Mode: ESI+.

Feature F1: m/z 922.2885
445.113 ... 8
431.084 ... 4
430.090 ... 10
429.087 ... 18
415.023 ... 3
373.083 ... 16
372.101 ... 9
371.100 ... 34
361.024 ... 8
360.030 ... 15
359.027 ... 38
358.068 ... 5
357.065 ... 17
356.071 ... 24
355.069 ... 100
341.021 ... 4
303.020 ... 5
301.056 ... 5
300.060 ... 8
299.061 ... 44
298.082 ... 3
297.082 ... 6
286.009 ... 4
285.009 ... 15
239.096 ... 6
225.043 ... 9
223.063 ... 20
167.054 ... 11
Reads as siloxane background ion. Estimated probability 0.95. RT = 11.8 min

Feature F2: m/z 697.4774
697.483 ... 21 <precursor>
695.460 ... 6
601.514 ... 8 <C37H70NaO4+>
600.503 ... 27
599.501 ... 71 <C37H68NaO4+>
597.484 ... 15
596.474 ... 8
579.521 ... 16
578.520 ... 28
577.519 ... 100 <C35H70NaO4+>
576.511 ... 7
575.506 ... 13
574.488 ... 6
459.252 ... 5 <C23H40O7P+>
441.236 ... 17 <C21H39NaO6P+>
434.234 ... 4
433.240 ... 8
265.248 ... 15
247.243 ... 9 <C18H31+>
239.238 ... 16
191.176 ... 5
163.153 ... 4
151.149 ... 10
135.118 ... 5
123.117 ... 5 <C9H15+>
121.101 ... 5 <C9H13+>
120.967 ... 36
95.084 ... 9
Ion C37H71NaO8P+, likely [M+Na]+ of C37H71O8P; structure open. Class: Glycerophospholipids. Estimated probability 0.98. RT = 12.2 min

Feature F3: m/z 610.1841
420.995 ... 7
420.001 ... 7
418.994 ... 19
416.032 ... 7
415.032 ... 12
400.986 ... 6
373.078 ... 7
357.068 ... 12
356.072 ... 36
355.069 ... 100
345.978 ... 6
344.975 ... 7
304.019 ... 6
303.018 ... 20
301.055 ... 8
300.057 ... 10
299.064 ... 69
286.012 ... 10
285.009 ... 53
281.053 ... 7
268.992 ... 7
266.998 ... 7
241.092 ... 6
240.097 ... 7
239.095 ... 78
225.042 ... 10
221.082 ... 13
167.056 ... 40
Reads as siloxane background ion. Estimated probability 0.95. RT = 12.4 min

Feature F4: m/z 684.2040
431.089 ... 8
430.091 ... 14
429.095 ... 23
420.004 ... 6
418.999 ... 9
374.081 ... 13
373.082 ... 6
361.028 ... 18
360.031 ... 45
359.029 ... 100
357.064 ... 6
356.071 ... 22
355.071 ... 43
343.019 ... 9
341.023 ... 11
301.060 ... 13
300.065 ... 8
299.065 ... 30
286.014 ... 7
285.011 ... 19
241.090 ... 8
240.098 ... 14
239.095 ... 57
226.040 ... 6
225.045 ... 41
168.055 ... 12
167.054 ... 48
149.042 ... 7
Reads as siloxane background ion. Estimated probability 0.95. RT = 11.7 min

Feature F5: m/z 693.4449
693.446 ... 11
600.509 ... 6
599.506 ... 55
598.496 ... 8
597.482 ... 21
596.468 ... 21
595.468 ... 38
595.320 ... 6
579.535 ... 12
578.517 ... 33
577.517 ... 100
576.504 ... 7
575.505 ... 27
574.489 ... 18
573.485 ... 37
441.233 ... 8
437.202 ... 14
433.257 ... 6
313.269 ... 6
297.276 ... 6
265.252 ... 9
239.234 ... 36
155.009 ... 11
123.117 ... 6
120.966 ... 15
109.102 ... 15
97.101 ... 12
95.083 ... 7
Ion formula C37H67NaO8P+; adduct and structure open. Much of the strong signal is not assigned to this ion. RT = 12.1 min

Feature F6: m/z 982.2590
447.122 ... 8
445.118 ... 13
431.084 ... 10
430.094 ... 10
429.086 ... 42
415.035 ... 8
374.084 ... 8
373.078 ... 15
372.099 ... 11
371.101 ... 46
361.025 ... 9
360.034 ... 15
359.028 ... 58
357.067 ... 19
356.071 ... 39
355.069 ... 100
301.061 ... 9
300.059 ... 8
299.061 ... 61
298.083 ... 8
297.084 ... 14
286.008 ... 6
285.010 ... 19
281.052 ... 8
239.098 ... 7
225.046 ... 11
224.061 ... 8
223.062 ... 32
Reads as siloxane background ion. Estimated probability 0.95. RT = 11.8 min

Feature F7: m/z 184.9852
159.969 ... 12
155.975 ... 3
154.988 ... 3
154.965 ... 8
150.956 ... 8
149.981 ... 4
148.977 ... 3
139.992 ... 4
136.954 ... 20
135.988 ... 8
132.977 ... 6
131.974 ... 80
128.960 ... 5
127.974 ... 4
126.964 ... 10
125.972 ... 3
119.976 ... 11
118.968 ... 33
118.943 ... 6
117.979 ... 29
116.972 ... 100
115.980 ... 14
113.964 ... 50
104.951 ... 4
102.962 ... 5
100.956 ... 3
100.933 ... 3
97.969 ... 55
Reads as inorganic or metal-containing ion. Estimated probability 0.80. RT = 12.5 min

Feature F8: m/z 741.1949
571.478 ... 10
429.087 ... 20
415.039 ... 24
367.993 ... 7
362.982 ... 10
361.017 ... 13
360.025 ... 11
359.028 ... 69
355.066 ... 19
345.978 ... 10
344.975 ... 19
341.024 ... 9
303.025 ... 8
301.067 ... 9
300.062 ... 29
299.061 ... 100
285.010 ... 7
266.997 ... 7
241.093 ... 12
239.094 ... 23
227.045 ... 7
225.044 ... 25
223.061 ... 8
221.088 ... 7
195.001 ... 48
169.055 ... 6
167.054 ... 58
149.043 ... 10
Reads as siloxane background ion. This scan alone may not settle the call. Estimated probability 0.93. RT = 11.6 min

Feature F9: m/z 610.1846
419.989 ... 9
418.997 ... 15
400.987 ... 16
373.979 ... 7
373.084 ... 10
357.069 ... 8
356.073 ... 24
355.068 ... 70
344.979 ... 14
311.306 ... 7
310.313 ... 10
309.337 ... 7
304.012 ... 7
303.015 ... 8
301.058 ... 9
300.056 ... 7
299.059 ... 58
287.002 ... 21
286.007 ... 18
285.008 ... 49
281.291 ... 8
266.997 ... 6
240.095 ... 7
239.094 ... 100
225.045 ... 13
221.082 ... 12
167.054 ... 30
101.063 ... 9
Reads as siloxane background ion. This scan alone may not settle the call. Estimated probability 0.93. RT = 11.7 min

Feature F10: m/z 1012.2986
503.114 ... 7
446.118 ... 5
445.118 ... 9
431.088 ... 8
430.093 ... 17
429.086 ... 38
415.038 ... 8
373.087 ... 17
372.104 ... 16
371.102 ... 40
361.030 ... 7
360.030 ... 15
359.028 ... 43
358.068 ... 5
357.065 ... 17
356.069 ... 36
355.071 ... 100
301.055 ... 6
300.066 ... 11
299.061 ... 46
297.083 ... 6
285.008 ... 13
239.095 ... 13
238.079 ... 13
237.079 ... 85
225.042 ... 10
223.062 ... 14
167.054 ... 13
Reads as siloxane background ion. Estimated probability 0.95. RT = 11.8 min

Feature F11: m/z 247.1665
189.114 ... 6 <C10H13N4+>
165.114 ... 11 <C8H13N4+>
149.090 ... 5
148.086 ... 30
125.090 ... 9
124.087 ... 100 <C6H10N3+>
107.061 ... 11
Tentative composition C12H19N6+. Estimated probability 0.74. RT = 12.3 min

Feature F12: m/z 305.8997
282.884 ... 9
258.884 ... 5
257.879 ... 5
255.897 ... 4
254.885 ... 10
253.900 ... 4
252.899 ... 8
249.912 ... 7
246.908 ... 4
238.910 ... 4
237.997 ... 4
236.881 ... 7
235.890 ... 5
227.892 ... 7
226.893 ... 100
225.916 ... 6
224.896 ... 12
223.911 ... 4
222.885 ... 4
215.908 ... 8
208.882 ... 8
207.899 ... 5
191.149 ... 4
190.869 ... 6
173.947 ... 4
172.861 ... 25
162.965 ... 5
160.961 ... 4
Reads as inorganic or metal-containing ion. Estimated probability 0.65. RT = 12.5 min

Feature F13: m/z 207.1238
205.168 ... 6
192.078 ... 6
191.055 ... 7
167.129 ... 6
167.098 ... 6
166.142 ... 9
166.102 ... 21
165.113 ... 58 <C8H13N4+>
165.069 ... 8
161.105 ... 10
150.100 ... 6
150.065 ... 13 <C7H8N3O+>
149.090 ... 11
149.070 ... 9
148.086 ... 100 <C8H10N3+>
141.978 ... 6
125.066 ... 5
124.086 ... 52 <C6H10N3+>
123.049 ... 10
122.097 ... 5 <C8H12N+>
122.072 ... 8 <C6H8N3+>
119.017 ... 7
107.069 ... 8
Ion C10H15N4O+, likely [M+H]+ of C10H14N4O; structure open. This scan alone may not settle the call. Estimated probability 0.84. RT = 12.2 min

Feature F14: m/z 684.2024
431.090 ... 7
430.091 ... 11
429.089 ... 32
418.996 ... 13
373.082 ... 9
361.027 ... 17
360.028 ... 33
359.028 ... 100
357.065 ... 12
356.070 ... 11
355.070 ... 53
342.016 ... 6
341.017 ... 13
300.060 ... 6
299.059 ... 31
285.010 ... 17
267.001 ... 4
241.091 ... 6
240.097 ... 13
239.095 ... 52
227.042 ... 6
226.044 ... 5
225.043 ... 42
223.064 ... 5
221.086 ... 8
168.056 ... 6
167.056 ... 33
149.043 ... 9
Reads as siloxane background ion. Estimated probability 0.95. RT = 12.3 min

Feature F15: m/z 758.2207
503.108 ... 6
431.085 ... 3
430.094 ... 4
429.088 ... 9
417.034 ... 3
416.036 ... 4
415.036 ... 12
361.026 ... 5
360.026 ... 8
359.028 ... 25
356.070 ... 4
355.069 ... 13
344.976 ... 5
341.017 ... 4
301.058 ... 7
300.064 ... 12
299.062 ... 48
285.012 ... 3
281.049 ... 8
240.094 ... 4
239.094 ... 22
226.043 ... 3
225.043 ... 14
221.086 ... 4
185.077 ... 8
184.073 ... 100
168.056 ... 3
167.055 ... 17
Reads as siloxane background ion. Estimated probability 0.95. RT = 12.3 min

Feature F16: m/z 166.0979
166.097 ... 13 <precursor>
164.113 ... 8
164.083 ... 9
150.065 ... 9 <C7H8N3O+>
149.122 ... 8
149.067 ... 5
148.088 ... 20
147.091 ... 6
140.108 ... 7
139.121 ... 5
138.110 ... 4
137.084 ... 8
134.099 ... 6
125.088 ... 14
124.087 ... 100 <C6H10N3+>
123.040 ... 5
121.036 ... 7
120.998 ... 5
109.074 ... 17
108.072 ... 7
108.057 ... 5
105.047 ... 8
96.067 ... 7
95.064 ... 6
Ion C8H12N3O+, likely [M+H]+ of C8H11N3O; structure open. This scan alone may not settle the call. Estimated probability 0.84. RT = 12.3 min

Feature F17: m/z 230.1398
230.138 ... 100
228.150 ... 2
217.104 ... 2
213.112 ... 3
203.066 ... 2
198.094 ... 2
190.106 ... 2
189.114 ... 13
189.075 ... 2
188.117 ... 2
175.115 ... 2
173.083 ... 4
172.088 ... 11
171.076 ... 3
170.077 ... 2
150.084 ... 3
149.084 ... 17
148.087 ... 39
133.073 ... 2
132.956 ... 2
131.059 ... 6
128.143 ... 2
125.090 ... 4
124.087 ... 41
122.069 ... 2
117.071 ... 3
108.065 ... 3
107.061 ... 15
Fragments with one fitting formula: 128.143 C8H18N+, 124.087 C6H10N3+, 107.061 C6H7N2+. RT = 12.3 min

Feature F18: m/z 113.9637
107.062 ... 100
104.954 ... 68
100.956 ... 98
Reads as inorganic or metal-containing ion. This scan alone may not settle the call. Estimated probability 0.76. RT = 12.5 min

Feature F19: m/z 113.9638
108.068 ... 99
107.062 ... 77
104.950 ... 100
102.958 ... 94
Reads as inorganic or metal-containing ion. This scan alone may not settle the call. Estimated probability 0.78. RT = 12.4 min

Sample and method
Mass spectrometer: maXis
Study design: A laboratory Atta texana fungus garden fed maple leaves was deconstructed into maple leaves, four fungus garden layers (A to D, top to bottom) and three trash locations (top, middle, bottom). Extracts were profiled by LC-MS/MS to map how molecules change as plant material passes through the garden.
Sample: method: C18 reversed phase LC, maXis Q-TOF, ESI positive; run type: blank
Dataset: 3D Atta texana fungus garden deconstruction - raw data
